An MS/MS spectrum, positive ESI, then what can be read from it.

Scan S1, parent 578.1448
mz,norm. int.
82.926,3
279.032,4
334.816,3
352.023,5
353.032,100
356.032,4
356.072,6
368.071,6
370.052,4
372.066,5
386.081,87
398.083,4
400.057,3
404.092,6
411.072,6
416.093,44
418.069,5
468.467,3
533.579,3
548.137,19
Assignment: Neutral losses: C6H10O5 to 416.093. Candidate ion formulas, none certain: C33H24NO9+ 0.49. tR 4.3 min.

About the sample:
Source: Anemone
Acquired on: Orbitrap Fusion
Study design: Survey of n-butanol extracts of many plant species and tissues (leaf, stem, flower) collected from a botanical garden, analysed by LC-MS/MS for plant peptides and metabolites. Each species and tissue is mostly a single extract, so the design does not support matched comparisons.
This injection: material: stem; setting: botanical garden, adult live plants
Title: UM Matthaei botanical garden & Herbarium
